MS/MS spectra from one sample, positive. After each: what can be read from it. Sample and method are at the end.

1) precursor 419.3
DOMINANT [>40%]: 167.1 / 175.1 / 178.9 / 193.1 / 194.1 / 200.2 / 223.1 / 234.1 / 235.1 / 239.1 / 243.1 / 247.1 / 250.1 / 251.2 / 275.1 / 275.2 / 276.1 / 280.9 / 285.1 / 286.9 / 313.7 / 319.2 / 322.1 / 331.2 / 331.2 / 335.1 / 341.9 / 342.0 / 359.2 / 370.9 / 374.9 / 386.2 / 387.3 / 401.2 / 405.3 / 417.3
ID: Best ion formula, uncertain: C24H44NaO4+. Another ion of the same compound would help confirm this. tR 380 s.

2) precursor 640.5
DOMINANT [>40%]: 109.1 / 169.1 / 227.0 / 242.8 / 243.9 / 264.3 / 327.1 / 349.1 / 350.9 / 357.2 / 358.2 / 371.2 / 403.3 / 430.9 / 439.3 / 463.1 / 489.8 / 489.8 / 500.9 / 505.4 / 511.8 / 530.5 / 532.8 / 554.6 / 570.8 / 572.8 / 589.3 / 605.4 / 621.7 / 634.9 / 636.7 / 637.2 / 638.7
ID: Best ion formula, uncertain: C37H70NO7+. tR 668 s.

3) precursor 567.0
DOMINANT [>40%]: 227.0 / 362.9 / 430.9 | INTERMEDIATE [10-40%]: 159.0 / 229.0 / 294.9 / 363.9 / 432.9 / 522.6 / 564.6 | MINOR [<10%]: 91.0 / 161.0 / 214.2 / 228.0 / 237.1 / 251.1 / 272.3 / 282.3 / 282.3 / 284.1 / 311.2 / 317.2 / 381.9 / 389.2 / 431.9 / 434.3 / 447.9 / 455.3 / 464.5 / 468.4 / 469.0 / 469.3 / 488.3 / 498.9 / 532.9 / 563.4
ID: Reads as inorganic or metal-containing ion. Confidence 0.80. tR 679 s.

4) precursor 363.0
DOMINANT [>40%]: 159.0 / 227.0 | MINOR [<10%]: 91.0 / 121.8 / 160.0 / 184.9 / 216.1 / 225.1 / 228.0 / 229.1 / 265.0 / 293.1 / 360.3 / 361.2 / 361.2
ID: Reads as inorganic or metal-containing ion. Confidence 0.80. tR 708 s.

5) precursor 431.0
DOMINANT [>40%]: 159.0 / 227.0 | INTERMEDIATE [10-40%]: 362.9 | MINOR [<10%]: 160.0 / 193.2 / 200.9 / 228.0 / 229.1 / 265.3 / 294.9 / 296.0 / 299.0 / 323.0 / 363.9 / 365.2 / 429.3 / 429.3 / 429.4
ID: Reads as inorganic or metal-containing ion. Confidence 0.80. tR 716 s.

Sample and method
Organism or sample type: Cyanobacteria
Mass spectrometer: maXis
Preparation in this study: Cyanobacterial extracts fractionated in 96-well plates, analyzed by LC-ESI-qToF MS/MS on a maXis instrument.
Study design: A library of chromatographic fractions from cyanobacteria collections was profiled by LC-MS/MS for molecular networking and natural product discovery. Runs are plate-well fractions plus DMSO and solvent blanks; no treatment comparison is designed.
Method: LC-ESI-qToF MS/MS, maXis
Study: Cyanobacteria
